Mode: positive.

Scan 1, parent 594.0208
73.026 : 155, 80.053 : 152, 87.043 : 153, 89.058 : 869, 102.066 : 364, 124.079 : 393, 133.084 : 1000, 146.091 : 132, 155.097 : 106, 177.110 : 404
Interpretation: By mass alone: 146.091 C5H12N3O2+, 87.043 C4H7O2+. No confident formula. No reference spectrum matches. It comes off at 266 s.

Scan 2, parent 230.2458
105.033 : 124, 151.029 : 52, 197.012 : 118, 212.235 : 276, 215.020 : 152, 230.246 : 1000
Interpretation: Tentative composition C14H32NO+. May be an in-source fragment. It comes off at 321 s.

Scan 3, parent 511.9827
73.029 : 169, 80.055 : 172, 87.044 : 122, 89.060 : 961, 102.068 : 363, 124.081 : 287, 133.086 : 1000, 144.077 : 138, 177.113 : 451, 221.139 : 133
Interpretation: By mass alone: 89.060 C4H9O2+, 87.044 C4H7O2+, 73.029 C3H5O2+. No confident formula. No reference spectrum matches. It comes off at 258 s.

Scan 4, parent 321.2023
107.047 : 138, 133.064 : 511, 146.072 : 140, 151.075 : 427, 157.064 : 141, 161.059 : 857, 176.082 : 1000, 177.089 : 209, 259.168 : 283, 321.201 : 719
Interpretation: No confident formula. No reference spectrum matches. It comes off at 353 s.

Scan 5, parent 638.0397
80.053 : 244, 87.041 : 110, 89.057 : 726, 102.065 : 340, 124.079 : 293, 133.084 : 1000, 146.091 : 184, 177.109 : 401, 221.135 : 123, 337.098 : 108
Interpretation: By mass alone: 146.091 C5H12N3O2+. No confident formula. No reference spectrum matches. It comes off at 270 s.

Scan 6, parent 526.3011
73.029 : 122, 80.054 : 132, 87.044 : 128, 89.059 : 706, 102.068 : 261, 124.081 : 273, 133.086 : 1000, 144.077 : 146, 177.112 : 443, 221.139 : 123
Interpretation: Tentative composition C27H44NO9+. Another ion of the same compound would help confirm this. Confidence 0.77. It comes off at 259 s.
Annotated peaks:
- 221.139 = C10H21O5+
- 177.112 = C8H17O4+
- 133.086 = C6H13O3+
- 89.059 = C4H9O2+
- 87.044 = C4H7O2+
- 73.029 = C3H5O2+

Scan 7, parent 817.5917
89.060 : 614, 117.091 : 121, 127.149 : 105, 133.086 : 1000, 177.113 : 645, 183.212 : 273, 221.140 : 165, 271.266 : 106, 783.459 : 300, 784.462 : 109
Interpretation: Tentative composition C41H85O15+. Another ion of the same compound would help confirm this. Confidence 0.67. It comes off at 446 s.
Annotated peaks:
- 221.140 = C10H21O5+
- 183.212 = C13H27+
- 177.113 = C8H17O4+
- 133.086 = C6H13O3+
- 127.149 = C9H19+
- 117.091 = C6H13O2+
- 89.060 = C4H9O2+

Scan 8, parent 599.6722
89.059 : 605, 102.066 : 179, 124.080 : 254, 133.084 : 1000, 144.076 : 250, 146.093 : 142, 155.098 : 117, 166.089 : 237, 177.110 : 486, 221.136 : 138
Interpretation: By mass alone: 144.076 C5H10N3O2+, 89.059 C4H9O2+. No confident formula. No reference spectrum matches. It comes off at 266 s.

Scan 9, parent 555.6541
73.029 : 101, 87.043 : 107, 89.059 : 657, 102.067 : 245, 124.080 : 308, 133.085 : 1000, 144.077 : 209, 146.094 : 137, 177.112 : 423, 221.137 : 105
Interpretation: By mass alone: 89.059 C4H9O2+, 87.043 C4H7O2+, 73.029 C3H5O2+. No confident formula. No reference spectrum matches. It comes off at 262 s.

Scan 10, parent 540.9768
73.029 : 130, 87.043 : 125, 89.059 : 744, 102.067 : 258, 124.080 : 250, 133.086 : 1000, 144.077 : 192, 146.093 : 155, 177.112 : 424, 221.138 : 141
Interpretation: By mass alone: 89.059 C4H9O2+, 87.043 C4H7O2+, 73.029 C3H5O2+. No confident formula. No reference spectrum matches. It comes off at 261 s.

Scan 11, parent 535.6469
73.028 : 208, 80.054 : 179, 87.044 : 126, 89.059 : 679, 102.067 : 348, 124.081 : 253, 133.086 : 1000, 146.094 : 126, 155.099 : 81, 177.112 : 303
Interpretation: By mass alone: 89.059 C4H9O2+, 87.044 C4H7O2+, 73.028 C3H5O2+. No confident formula. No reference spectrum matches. It comes off at 261 s.

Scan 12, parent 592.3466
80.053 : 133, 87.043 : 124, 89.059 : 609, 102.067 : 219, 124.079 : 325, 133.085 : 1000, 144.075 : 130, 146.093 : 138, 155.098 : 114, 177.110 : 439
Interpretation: By mass alone: 144.075 C5H10N3O2+, 89.059 C4H9O2+, 87.043 C4H7O2+. No confident formula. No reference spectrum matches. It comes off at 265 s.

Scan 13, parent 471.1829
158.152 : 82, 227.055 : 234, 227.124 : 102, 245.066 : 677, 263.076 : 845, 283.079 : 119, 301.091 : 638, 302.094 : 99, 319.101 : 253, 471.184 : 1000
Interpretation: No confident formula. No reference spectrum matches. It comes off at 293 s.

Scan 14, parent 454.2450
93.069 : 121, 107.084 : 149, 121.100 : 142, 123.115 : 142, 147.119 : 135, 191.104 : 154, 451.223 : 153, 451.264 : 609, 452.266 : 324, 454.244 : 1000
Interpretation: No confident formula. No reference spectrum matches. It comes off at 320 s.

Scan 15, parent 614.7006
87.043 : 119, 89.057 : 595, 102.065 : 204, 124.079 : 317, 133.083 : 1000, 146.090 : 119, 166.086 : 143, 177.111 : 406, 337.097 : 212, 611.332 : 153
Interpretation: By mass alone: 87.043 C4H7O2+. No confident formula. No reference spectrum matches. It comes off at 269 s.

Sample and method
Sample origin: Homo sapiens
Instrument: maXis
Preparation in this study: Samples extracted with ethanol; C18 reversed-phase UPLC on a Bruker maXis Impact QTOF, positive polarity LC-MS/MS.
Clinical group: healthy late preterm infant
Method: C18 RP-UPLC maXis Impact positive mode
Material: oral cavity swab
Accession: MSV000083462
